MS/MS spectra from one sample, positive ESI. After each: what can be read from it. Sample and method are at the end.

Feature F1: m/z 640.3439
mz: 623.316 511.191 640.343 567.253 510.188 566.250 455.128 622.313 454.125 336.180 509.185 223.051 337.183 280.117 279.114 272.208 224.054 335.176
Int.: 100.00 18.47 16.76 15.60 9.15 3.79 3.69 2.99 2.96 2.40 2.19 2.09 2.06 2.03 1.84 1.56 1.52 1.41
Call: Precursor loses NH3 to 623.316. Ranked ion formulas (unconfirmed): C31H50N3O11+ (89% of fragment height). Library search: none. Elutes at 290 s.

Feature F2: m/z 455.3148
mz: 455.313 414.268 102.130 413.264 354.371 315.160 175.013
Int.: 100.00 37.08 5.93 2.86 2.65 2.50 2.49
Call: Ion formula C27H44NaO4+; adduct and structure open. This ion alone may not settle the call. Elutes at 305 s.

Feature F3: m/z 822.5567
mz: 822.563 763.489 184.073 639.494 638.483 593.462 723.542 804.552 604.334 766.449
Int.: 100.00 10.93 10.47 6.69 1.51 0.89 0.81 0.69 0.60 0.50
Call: A weak lead: PC 38:6;O, C46H80NO9P, [M+H]+. This ion alone may not settle the call. (p = 0.67). Elutes at 329 s.
Peaks: m/z 184.073 C5H15NO4P+; m/z 763.489 C43H72O9P+ (C3H9N lost); m/z 804.552 C46H79NO8P+ (H2O lost); m/z 822.563 C46H81NO9P+ (precursor)

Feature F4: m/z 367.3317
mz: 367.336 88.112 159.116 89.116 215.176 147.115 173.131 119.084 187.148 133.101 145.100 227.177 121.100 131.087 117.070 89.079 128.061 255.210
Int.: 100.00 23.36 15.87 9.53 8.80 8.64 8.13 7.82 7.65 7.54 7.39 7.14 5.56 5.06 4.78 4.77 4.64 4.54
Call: Low-mass fragments fit 145.100 C11H13+, 133.101 C10H13+, 117.070 C9H9+, 88.112 C5H14N+. No confident formula. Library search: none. Elutes at 340 s.

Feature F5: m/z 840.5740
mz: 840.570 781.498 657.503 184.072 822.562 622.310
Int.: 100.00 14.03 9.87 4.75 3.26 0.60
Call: Likely the lipid PC 36:2;O2 (C44H84NO10P, [M+Na]+). This ion alone may not settle the call. (p = 0.73). Elutes at 267 s.
Peaks: m/z 781.498 C41H75NaO10P+ (C3H9N lost); m/z 822.562 C44H82NNaO9P+ (H2O lost); m/z 840.570 C44H84NNaO10P+ (precursor)

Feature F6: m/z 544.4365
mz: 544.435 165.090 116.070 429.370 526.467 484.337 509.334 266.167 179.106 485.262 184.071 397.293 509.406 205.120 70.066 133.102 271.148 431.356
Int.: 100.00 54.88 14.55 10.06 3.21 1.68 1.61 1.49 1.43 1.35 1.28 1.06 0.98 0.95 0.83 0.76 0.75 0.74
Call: Ion C34H58NO4+, likely [M+H]+ of C34H57NO4; structure open. Class: Prenol lipids. (p = 0.86). Elutes at 261 s.
Peaks: m/z 116.070 C5H10NO2+; m/z 165.090 C10H13O2+; m/z 429.370 C29H49O2+ (C5H9NO2 lost); m/z 544.435 C34H58NO4+ (precursor)

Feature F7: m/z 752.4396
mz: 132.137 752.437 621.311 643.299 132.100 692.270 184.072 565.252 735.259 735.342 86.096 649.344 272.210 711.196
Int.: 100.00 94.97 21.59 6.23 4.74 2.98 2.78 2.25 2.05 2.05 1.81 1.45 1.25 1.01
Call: Low-mass fragments fit 132.137 C7H18NO+. Ranked ion formulas (unconfirmed): C36H66NO15+ (71% of fragment height). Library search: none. Elutes at 283 s.

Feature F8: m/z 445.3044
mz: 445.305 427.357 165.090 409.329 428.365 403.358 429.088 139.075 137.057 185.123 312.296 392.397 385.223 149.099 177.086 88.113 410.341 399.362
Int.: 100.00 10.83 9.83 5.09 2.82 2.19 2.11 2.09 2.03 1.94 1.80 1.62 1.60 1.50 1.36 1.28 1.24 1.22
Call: Precursor loses HCl to 409.329. Low-mass fragments fit 88.113 C5H14N+. No confident formula. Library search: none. Elutes at 246 s.

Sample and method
Preparation in this study: Serum lipid extraction.
Sample: run type: pooled QC; method: LC-QTOF positive mode
Project: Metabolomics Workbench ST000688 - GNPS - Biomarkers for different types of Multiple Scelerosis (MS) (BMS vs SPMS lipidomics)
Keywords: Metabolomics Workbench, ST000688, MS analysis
